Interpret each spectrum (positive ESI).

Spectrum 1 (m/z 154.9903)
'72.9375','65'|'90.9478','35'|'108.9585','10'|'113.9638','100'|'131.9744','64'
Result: Likely inorganic or metal-containing ion. (p = 0.80). Eluted at 5.7 min.

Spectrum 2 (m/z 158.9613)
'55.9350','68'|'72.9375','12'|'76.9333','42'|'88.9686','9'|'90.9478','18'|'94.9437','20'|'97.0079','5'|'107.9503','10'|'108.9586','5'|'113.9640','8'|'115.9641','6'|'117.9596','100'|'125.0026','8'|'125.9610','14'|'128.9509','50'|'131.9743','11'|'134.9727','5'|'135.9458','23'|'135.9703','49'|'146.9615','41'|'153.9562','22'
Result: Likely inorganic or metal-containing ion. (p = 0.80). Eluted at 5.8 min.

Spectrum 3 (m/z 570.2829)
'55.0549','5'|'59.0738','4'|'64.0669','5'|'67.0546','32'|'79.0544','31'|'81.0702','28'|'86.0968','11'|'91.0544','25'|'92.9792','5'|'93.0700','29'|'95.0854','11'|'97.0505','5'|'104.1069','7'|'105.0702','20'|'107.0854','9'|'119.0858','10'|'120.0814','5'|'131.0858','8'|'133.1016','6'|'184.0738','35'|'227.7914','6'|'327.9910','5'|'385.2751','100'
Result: Likely the lipid LPS 22:6 (C28H44NO9P, [M+H]+). (p = 0.84). Eluted at 5.9 min.
Assigned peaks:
55.0549 C4H7+
67.0546 C5H7+
79.0544 C6H7+
81.0702 C6H9+
86.0968 C5H12N+
91.0544 C7H7+
93.0700 C7H9+
95.0854 C7H11+
104.1069 C5H14NO+
105.0702 C8H9+
107.0854 C8H11+
119.0858 C9H11+
120.0814 C8H10N+
131.0858 C10H11+
133.1016 C10H13+
184.0738 C5H15NO4P+
385.2751 C25H37O3+

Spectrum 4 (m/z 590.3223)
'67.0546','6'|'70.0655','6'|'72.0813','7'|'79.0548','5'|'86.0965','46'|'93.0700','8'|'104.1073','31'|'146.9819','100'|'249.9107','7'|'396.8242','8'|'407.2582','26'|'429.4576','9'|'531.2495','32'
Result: Tentatively the lipid LPC 22:6 (C30H50NO7P, [M+Na]+). (p = 0.60). Eluted at 5.9 min.
Assigned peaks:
67.0546 C5H7+
70.0655 C4H8N+
72.0813 C4H10N+
79.0548 C6H7+
86.0965 C5H12N+
93.0700 C7H9+
104.1073 C5H14NO+
146.9819 C2H5NaO4P+
531.2495 C27H41NaO7P+

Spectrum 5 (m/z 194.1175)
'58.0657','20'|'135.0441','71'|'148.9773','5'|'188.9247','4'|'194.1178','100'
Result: Tentatively (4-carboxyphenyl)methyl-trimethylazanium, C[N+](C)(C)Cc1ccc(C(=O)O)cc1 (C11H16NO2, [M]+). (p = 0.58). Eluted at 6.0 min.
Chance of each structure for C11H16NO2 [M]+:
(4-carboxyphenyl)methyl-trimethylazanium, C[N+](C)(C)Cc1ccc(C(=O)O)cc1 (0.58)
(3-carboxyphenyl)methyl-trimethylazanium, C[N+](C)(C)Cc1cccc(C(=O)O)c1 (0.06)
other (0.36)
Assigned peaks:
58.0657 C3H8N+
135.0441 C8H7O2+
194.1178 precursor

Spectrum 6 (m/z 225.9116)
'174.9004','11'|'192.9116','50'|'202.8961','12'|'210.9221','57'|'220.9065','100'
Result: Likely inorganic or metal-containing ion. (p = 0.80). Eluted at 6.1 min.

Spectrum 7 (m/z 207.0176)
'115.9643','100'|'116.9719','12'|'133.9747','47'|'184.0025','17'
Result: Likely inorganic or metal-containing ion. (p = 0.80). Eluted at 6.1 min.

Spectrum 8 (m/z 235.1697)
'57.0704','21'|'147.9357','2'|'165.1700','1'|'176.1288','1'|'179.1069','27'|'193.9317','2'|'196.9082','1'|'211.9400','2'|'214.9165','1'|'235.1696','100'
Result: Tentatively 3,5-Ditert-butyl-4-hydroxybenzaldehyde, CC(C)(C)c1cc(C=O)cc(C(C)(C)C)c1O (C15H22O2, [M+H]+). (p = 0.68). Eluted at 6.2 min.
Chance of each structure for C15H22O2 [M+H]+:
3,5-Ditert-butyl-4-hydroxybenzaldehyde, CC(C)(C)c1cc(C=O)cc(C(C)(C)C)c1O (0.68)
3,5-Di-tert-butylsalicylaldehyde, CC(C)(C)c1cc(C=O)c(O)c(C(C)(C)C)c1 (0.19)
3,5-Di-tert-butylbenzoic acid, CC(C)(C)c1cc(C(=O)O)cc(C(C)(C)C)c1 (0.03)
other (0.10)
Assigned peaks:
57.0704 C4H9+
179.1069 C11H15O2+
235.1696 precursor

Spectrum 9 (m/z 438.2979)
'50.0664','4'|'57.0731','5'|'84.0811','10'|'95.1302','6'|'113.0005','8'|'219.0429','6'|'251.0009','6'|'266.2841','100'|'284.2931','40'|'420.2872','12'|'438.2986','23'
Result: Likely the lipid LPE O-16:1 (C21H44NO6P, [M+H]+). (p = 0.90). Eluted at 6.2 min.
Assigned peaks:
84.0811 C5H10N+
113.0005 CH6O4P+
219.0429 C8H12O5P+
266.2841 C18H36N+
420.2872 C21H43NO5P+
438.2986 precursor

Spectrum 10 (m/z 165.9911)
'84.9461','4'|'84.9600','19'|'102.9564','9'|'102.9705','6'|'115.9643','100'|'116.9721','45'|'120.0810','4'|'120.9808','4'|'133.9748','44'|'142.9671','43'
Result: Likely inorganic or metal-containing ion. (p = 0.80). Eluted at 6.2 min.

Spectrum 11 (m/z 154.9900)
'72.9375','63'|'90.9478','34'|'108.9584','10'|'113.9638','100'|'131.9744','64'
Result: Likely inorganic or metal-containing ion. (p = 0.80). Eluted at 6.3 min.

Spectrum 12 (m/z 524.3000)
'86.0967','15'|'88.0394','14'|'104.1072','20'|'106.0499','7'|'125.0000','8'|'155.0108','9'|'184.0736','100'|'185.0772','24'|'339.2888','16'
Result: Tentatively the lipid PC 16:1;O (C24H46NO9P, [M+H]+). (p = 0.67). Eluted at 6.3 min.
Assigned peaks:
86.0967 C5H12N+
88.0394 C3H6NO2+
104.1072 C5H14NO+
106.0499 C3H8NO3+
125.0000 C2H6O4P+
155.0108 C3H8O5P+
184.0736 C5H15NO4P+
339.2888 C21H39O3+

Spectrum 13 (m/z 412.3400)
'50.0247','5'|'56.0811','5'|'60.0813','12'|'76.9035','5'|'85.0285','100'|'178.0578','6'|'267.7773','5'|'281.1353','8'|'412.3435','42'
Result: Tentative composition C24H46NO4+. A better scan would help confirm this. (p = 0.89). Eluted at 6.3 min.
Assigned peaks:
60.0813 C3H10N+
85.0285 C4H5O2+
412.3435 precursor

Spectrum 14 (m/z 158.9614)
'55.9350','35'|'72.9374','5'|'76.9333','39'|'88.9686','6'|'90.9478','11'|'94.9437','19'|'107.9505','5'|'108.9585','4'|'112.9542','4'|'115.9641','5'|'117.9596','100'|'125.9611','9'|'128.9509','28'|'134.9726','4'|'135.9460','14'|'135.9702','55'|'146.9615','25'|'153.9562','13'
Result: Likely inorganic or metal-containing ion. (p = 0.80). Eluted at 6.4 min.

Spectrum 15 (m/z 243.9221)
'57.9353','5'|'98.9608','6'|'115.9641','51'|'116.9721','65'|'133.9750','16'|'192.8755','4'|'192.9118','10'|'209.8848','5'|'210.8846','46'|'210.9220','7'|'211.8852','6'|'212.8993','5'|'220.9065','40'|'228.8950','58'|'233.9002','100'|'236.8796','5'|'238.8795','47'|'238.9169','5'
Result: Likely inorganic or metal-containing ion. (p = 0.80). Eluted at 6.4 min.

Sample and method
Organism or sample type: Mus musculus
Acquired on: Q Exactive
Study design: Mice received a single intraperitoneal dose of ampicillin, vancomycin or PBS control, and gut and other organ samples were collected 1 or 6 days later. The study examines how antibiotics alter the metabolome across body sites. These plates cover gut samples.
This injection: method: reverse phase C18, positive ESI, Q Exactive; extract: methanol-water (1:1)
Data set: ABX 3D Mouse Plates 1-16
Accession: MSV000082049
